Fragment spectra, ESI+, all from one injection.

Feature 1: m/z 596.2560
126.023 / 2119 [C2H8NO3S+], 199.152 / 450 [C12H23S+], 208.066 / 1454 [C7H14NO4S+], 209.134 / 649 [C16H17+], 213.165 / 795 [C16H21+], 227.144 / 1438 [C16H19O+], 319.244 / 1388 [C24H31+], 320.248 / 402, 337.254 / 4661 [C24H33O+], 338.259 / 1406, 462.268 / 10000, 463.271 / 3445, 464.269 / 891, 478.261 / 669, 480.277 / 954
Result: Tentatively 3-Sulfocholyltaurine, CC(CCC(=O)NCCS(=O)(=O)O)C1CCC2C3C(O)CC4CC(OS(=O)(=O)O)CCC4(C)C3CC(O)C12C or a related isomer (C26H45NO10S2, [M+H]+). Likely class: Steroids and steroid derivatives. (p = 0.52). RT = 5.2 min.
Candidates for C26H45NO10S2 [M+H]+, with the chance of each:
- 3-Sulfocholyltaurine, CC(CCC(=O)NCCS(=O)(=O)O)C1CCC2C3C(O)CC4CC(OS(=O)(=O)O)CCC4(C)C3CC(O)C12C (0.40)
- CC(CCC(=O)NCCS(=O)(=O)O)C1CCC2C3C(OS(=O)(=O)O)CC4CC(O)CCC4(C)C3CC(O)C12C (0.13)
- CC(CCC(=O)NCCS(=O)(=O)O)C1CCC2C3C(OS(=O)(=O)O)C(O)C4CC(O)CCC4(C)C3CCC12C (0.06)
- something else (0.41)

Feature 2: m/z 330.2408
70.066 / 726 [C4H8N+], 72.082 / 2942 [C4H10N+], 84.082 / 1006 [C5H10N+], 86.098 / 10000 [C5H12N+], 110.072 / 1515 [C5H8N3+], 120.081 / 1489 [C8H10N+], 124.087 / 1750 [C6H10N3+], 130.066 / 919 [C9H8N+], 130.087 / 795 [C6H12NO2+], 165.115 / 1564 [C7H17O4+], 169.134 / 1241 [C9H17N2O+], 183.149 / 621 [C10H19N2O+], 185.166 / 5449 [C10H21N2O+], 207.127 / 1173, 213.161 / 670 [C11H21N2O2+], 228.106 / 714, 231.172 / 1744 [C11H23N2O3+], 233.128 / 1483
Result: Likely formula C16H31N3O4 ([M+H]+, ion C16H32N3O4+). (p = 0.92). RT = 3.3 min.
Candidates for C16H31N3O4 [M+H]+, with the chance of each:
- Leu-Val-Val, CC(C)CC(N)C(=O)NC(C(=O)NC(C(=O)O)C(C)C)C(C)C (0.11)
- Ile-Val-Val, CCC(C)C(N)C(=O)NC(C(=O)NC(C(=O)O)C(C)C)C(C)C (0.05)
- Val-Ile-Val, CCC(C)C(NC(=O)C(N)C(C)C)C(=O)NC(C(=O)O)C(C)C (0.05)
- Val-Leu-Val, CC(C)CC(NC(=O)C(N)C(C)C)C(=O)NC(C(=O)O)C(C)C (0.03)
- something else (0.76)

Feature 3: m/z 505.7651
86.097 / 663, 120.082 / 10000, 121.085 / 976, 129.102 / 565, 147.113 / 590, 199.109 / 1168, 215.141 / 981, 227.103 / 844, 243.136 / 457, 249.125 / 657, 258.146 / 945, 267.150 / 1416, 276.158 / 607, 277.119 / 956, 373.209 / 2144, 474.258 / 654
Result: Fragments with one fitting formula: 120.082 C8H10N+, 86.097 C5H12N+. RT = 3.7 min

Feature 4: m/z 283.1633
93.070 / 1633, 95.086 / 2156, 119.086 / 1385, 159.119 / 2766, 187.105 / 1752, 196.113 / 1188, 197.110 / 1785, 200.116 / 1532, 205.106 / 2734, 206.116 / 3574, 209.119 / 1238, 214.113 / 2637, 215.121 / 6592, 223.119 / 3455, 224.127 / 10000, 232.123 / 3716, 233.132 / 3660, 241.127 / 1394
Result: Fragments with one fitting formula: 95.086 C7H11+, 93.070 C7H9+. RT = 5.2 min

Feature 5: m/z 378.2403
72.081 / 2549 [C4H10N+], 86.097 / 6753 [C5H12N+], 120.082 / 10000 [C8H10N+], 121.084 / 845, 166.088 / 1431 [C9H12NO2+], 172.116 / 475, 185.167 / 5415 [C10H21N2O+], 213.162 / 575 [C11H21N2O2+], 217.140 / 438, 219.151 / 819 [C13H19N2O+], 279.172 / 2034 [C15H23N2O3+]
Result: Tentatively Val-Ile-Phe, CCC(C)C(NC(=O)C(N)C(C)C)C(=O)NC(Cc1ccccc1)C(=O)O or a related isomer (C20H31N3O4, [M+H]+). Likely class: Polypeptides. (p = 0.52). RT = 3.8 min.
Candidates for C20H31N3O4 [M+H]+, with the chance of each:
- Val-Leu-Phe, CC(C)CC(NC(=O)C(N)C(C)C)C(=O)NC(Cc1ccccc1)C(=O)O (0.19)
- Val-Ile-Phe, CCC(C)C(NC(=O)C(N)C(C)C)C(=O)NC(Cc1ccccc1)C(=O)O (0.08)
- something else (0.73)

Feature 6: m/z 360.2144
72.082 / 1521 [C4H10N+], 84.045 / 2213 [C4H6NO+], 86.097 / 10000 [C5H12N+], 102.056 / 3691 [C4H8NO2+], 110.072 / 1094 [C5H8N3+], 118.086 / 3777 [C5H12NO2+], 120.083 / 1991 [C8H10N+], 123.045 / 938 [C7H7O2+], 132.103 / 1967 [C6H14NO2+], 136.074 / 1371, 152.071 / 950 [C8H10NO2+], 183.114 / 7803 [C9H15N2O2+], 185.166 / 1077 [C10H21N2O+], 197.130 / 4414 [C10H17N2O2+], 201.124 / 3945 [C9H17N2O3+], 215.140 / 5879 [C10H19N2O3+], 229.119 / 5864 [C10H17N2O4+], 243.135 / 4119 [C11H19N2O4+]
Result: Likely formula C16H29N3O6 ([M+H]+, ion C16H30N3O6+). (p = 0.86). RT = 3.2 min

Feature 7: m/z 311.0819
92.050 / 2029 [C6H6N+ from *c1ccc(N)cc1], 108.045 / 4492 [C6H6NO+], 141.053 / 536, 154.063 / 842 [C6H8N3O2+ from *Nc1cc(OC)nc(OC)n1], 155.071 / 835 [C8H11O3+], 156.012 / 4219 [C6H6NO2S+ from *S(=O)(=O)c1ccc(N)cc1], 156.078 / 10000 [C6H10N3O2+ from *Nc1cc(OC)nc(OC)n1], 157.079 / 540, 173.059 / 764, 218.026 / 856, 230.081 / 490, 245.105 / 1449 [C12H13N4O2+], 311.083 / 2261 [precursor]
Result: [M+H]+ of C12H14N4O4S, probably Sulfadimethoxine, COc1cc(NS(=O)(=O)c2ccc(N)cc2)nc(OC)n1. Likely class: Benzene and substituted derivatives. (p = 0.79). RT = 4.2 min.
Candidates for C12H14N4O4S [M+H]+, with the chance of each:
- Sulfadimethoxine, COc1cc(NS(=O)(=O)c2ccc(N)cc2)nc(OC)n1 (0.79)
- sulphamoprine, COc1cc(OC)nc(NS(=O)(=O)c2ccc(N)cc2)n1 (0.09)
- Sulfadoxine, COc1ncnc(NS(=O)(=O)c2ccc(N)cc2)c1OC (0.05)
- something else (0.07)

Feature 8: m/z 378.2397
70.065 / 1512 [C4H8N+], 72.082 / 3745 [C4H10N+], 86.097 / 10000 [C5H12N+], 110.072 / 1188 [C5H8N3+], 120.083 / 9336 [C8H10N+], 130.089 / 740, 132.103 / 790 [C6H14NO2+], 156.079 / 734 [C6H10N3O2+], 166.088 / 2172 [C9H12NO2+], 172.120 / 946, 176.114 / 678, 185.166 / 6279 [C10H21N2O+], 186.169 / 740, 213.161 / 1002 [C11H21N2O2+], 217.138 / 1605, 221.131 / 840 [C12H17N2O2+], 233.163 / 753, 279.168 / 1083
Result: Tentatively Val-Ile-Phe, CCC(C)C(NC(=O)C(N)C(C)C)C(=O)NC(Cc1ccccc1)C(=O)O or a related isomer (C20H31N3O4, [M+H]+). Likely class: Polypeptides. (p = 0.52). RT = 3.7 min.
Candidates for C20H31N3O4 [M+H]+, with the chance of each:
- Val-Leu-Phe, CC(C)CC(NC(=O)C(N)C(C)C)C(=O)NC(Cc1ccccc1)C(=O)O (0.19)
- Val-Ile-Phe, CCC(C)C(NC(=O)C(N)C(C)C)C(=O)NC(Cc1ccccc1)C(=O)O (0.08)
- something else (0.73)

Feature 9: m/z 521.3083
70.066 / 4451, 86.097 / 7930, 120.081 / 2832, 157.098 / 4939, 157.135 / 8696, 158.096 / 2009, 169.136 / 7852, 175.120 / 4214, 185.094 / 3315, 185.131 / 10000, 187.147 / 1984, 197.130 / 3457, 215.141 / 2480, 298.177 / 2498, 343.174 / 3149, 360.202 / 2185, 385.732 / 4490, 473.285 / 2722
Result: Fragments with one fitting formula: 169.136 C9H17N2O+, 86.097 C5H12N+, 70.066 C4H8N+. RT = 3.4 min

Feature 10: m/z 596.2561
126.023 / 1969 [C2H8NO3S+], 185.136 / 402 [C11H21S+], 199.149 / 588 [C15H19+], 208.065 / 1389 [C7H14NO4S+], 209.132 / 791 [C16H17+], 213.164 / 636 [C16H21+], 227.145 / 1475 [C16H19O+], 227.181 / 579 [C17H23+], 319.243 / 1870 [C24H31+], 320.246 / 600, 335.240 / 484, 337.253 / 4805 [C24H33O+], 338.257 / 1448, 462.269 / 10000, 463.271 / 3110, 464.269 / 859, 478.266 / 602, 480.280 / 1135
Result: Tentatively 3-Sulfocholyltaurine, CC(CCC(=O)NCCS(=O)(=O)O)C1CCC2C3C(O)CC4CC(OS(=O)(=O)O)CCC4(C)C3CC(O)C12C or a related isomer (C26H45NO10S2, [M+H]+). Likely class: Steroids and steroid derivatives. (p = 0.53). RT = 5.3 min.
Candidates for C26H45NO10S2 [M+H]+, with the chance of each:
- 3-Sulfocholyltaurine, CC(CCC(=O)NCCS(=O)(=O)O)C1CCC2C3C(O)CC4CC(OS(=O)(=O)O)CCC4(C)C3CC(O)C12C (0.40)
- CC(CCC(=O)NCCS(=O)(=O)O)C1CCC2C3C(OS(=O)(=O)O)CC4CC(O)CCC4(C)C3CC(O)C12C (0.13)
- CC(CCC(=O)NCCS(=O)(=O)O)C1CCC2C3C(OS(=O)(=O)O)C(O)C4CC(O)CCC4(C)C3CCC12C (0.06)
- something else (0.41)

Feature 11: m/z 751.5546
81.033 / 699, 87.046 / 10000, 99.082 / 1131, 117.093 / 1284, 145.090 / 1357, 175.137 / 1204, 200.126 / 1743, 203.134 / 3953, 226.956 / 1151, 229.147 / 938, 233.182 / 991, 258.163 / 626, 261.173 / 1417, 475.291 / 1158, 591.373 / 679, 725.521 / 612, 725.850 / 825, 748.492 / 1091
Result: Fragments with one fitting formula: 117.093 C6H13O2+, 99.082 C6H11O+. RT = 10.0 min

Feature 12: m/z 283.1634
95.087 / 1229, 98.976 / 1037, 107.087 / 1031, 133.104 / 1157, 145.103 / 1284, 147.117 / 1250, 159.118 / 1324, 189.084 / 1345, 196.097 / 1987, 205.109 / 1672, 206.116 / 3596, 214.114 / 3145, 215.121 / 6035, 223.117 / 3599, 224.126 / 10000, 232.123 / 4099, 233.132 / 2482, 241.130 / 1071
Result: Fragments with one fitting formula: 95.087 C7H11+. RT = 5.2 min

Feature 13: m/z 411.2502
107.087 / 395 [C8H11+], 119.086 / 2405 [C9H11+], 123.116 / 375, 135.081 / 662 [C9H11O+], 334.864 / 390, 370.883 / 988, 411.250 / 10000 [precursor]
Result: Best ion formula, uncertain: C24H36NaO4+. A better scan would help confirm this. (p = 0.80). RT = 6.0 min

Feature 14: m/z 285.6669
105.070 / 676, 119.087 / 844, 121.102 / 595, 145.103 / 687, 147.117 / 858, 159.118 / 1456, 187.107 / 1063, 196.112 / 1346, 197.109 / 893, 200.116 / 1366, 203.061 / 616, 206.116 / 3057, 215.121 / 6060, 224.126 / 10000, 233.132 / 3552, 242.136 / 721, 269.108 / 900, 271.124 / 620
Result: Unassigned. RT = 5.1 min

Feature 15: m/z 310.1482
70.063 / 478, 84.083 / 471, 100.022 / 3630 [C4H6NS+], 105.001 / 725 [C3H5O2S+], 110.073 / 586, 116.071 / 471 [C5H10NO2+], 120.081 / 1680 [C8H10N+], 146.028 / 10000 [C5H8NO2S+], 147.032 / 831, 250.076 / 453, 264.140 / 714, 310.148 / 6108 [precursor]
Result: Best ion formula, uncertain: C16H24NO3S+. A better scan would help confirm this. (p = 0.73). RT = 3.0 min.
Candidates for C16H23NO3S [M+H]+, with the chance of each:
- CCC(C)(C)c1ccc(OCC2NC(C(=O)O)CS2)cc1 (0.21)
- Cc1ccc(C(C)(C)C)c(OCC2NC(C(=O)O)CS2)c1 (0.04)
- something else (0.75)

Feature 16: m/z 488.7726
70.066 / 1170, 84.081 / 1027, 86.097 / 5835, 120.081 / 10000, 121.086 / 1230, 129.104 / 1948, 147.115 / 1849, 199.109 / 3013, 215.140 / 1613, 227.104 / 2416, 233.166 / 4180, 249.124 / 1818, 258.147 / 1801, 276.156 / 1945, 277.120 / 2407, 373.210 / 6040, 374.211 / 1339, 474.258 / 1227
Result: Fragments with one fitting formula: 129.104 C6H13N2O+, 120.081 C8H10N+, 86.097 C5H12N+, 84.081 C5H10N+, 70.066 C4H8N+. RT = 3.6 min

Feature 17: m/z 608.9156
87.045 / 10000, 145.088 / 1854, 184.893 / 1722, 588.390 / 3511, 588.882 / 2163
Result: Likely siloxane background ion. A better scan would help confirm this. (p = 0.93). RT = 9.0 min

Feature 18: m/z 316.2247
72.082 / 5029 [C4H10N+], 84.083 / 771 [C5H10N+], 85.029 / 605 [C4H5O2+], 86.097 / 4307 [C5H12N+], 87.056 / 707 [C3H7N2O+], 110.072 / 1826 [C5H8N3+], 114.092 / 1141 [C6H12NO+], 116.070 / 1077 [C5H10NO2+], 120.081 / 1119 [C8H10N+], 136.075 / 964 [C8H10NO+], 150.093 / 573 [C9H12NO+], 159.114 / 10000 [C7H15N2O2+], 160.115 / 712, 171.148 / 1779, 173.130 / 2791 [C8H17N2O2+], 215.140 / 873 [C10H19N2O3+], 217.157 / 685 [C10H21N2O3+], 239.154 / 1023
Result: Best ion formula, uncertain: C15H30N3O4+. (p = 0.65). RT = 3.0 min

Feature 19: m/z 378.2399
70.065 / 798 [C4H8N+], 72.082 / 4192 [C4H10N+], 86.097 / 9658 [C5H12N+], 87.101 / 614, 103.057 / 944, 110.071 / 956 [C5H8N3+], 120.082 / 10000 [C8H10N+], 121.087 / 703, 122.097 / 583 [C8H12N+], 130.064 / 646, 130.085 / 1064, 132.081 / 855 [C9H10N+], 149.061 / 773 [C9H9O2+], 166.090 / 2122, 185.166 / 7822 [C10H21N2O+], 213.161 / 747 [C11H21N2O2+], 219.149 / 754 [C13H19N2O+], 279.172 / 2134 [C15H23N2O3+]
Result: Tentatively Val-Ile-Phe, CCC(C)C(NC(=O)C(N)C(C)C)C(=O)NC(Cc1ccccc1)C(=O)O or a related isomer (C20H31N3O4, [M+H]+). Likely class: Polypeptides. (p = 0.52). RT = 3.8 min.
Candidates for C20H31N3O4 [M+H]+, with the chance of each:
- Val-Leu-Phe, CC(C)CC(NC(=O)C(N)C(C)C)C(=O)NC(Cc1ccccc1)C(=O)O (0.19)
- Val-Ile-Phe, CCC(C)C(NC(=O)C(N)C(C)C)C(=O)NC(Cc1ccccc1)C(=O)O (0.08)
- something else (0.73)

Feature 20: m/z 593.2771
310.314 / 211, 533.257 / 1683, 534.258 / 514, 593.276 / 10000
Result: Best ion formula, uncertain: C32H42NaO9+. (p = 0.72). RT = 8.3 min

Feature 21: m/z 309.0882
205.074 / 412, 206.084 / 1239, 207.093 / 925 [C14H11N2+], 235.087 / 751 [C15H11N2O+], 263.083 / 10000 [C16H11N2O2+], 264.085 / 1456, 281.092 / 1422 [C16H13N2O3+]
Result: [M+H]+ of C17H12N2O4, probably Flazin, O=C(O)c1cc2c([nH]c3ccccc32)c(-c2ccc(CO)o2)n1. Likely class: Harmala alkaloids. (p = 0.81). RT = 4.4 min.
Candidates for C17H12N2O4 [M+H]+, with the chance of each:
- Flazin, O=C(O)c1cc2c([nH]c3ccccc32)c(-c2ccc(CO)o2)n1 (0.81)
- something else (0.19)

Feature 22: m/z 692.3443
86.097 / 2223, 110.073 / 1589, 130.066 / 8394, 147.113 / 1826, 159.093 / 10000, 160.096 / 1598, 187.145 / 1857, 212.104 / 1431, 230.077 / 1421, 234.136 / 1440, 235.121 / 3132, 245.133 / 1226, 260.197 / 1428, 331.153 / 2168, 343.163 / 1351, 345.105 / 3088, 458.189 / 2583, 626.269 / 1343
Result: Fragments with one fitting formula: 130.066 C9H8N+, 86.097 C5H12N+. RT = 4.2 min

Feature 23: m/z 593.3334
343.166 / 9116 [C19H23N2O4+], 344.173 / 10000, 345.177 / 2129, 468.250 / 2278 [C26H34N3O5+], 469.256 / 1892, 470.261 / 497, 591.318 / 760, 593.334 / 3743 [precursor]
Result: Likely formula C33H44N4O6 ([M+H]+, ion C33H45N4O6+). (p = 0.88). RT = 4.4 min.
Candidates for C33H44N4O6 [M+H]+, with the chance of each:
- CCC1=C(C)C(=O)NC1CC1=NC(=Cc2[nH]c(CC3NC(=O)C(CC)C3C)c(C)c2CCC(=O)O)C(CCC(=O)O)=C1C (in silico) (0.12)
- CCC=C(C)C(Cc1[nH]c(C=C2N=C(CC3NC(=O)C(C)=C3CC)C(C)=C2CCC(=O)O)c(CCC(=O)O)c1C)NC=O (0.04)
- something else (0.84)

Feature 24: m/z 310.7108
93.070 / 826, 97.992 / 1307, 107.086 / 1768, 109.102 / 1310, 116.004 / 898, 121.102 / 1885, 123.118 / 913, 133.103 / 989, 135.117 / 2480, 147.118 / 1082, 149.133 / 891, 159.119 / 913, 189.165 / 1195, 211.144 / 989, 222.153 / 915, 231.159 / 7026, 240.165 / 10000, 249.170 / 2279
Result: Fragments with one fitting formula: 109.102 C8H13+. RT = 7.4 min

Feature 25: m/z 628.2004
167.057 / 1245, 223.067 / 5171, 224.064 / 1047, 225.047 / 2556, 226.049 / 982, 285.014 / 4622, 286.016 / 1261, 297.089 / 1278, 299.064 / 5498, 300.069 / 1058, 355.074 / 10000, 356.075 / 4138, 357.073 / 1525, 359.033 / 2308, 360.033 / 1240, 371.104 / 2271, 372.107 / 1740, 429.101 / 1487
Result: Likely siloxane background ion. (p = 0.95). RT = 9.2 min

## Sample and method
Sample origin: Mus musculus
MS platform: maXis
Study design: Untargeted LC-MS/MS metabolomics of mouse samples from a study of type I and type II natural killer T cells in non-alcoholic steatohepatitis.
Preparation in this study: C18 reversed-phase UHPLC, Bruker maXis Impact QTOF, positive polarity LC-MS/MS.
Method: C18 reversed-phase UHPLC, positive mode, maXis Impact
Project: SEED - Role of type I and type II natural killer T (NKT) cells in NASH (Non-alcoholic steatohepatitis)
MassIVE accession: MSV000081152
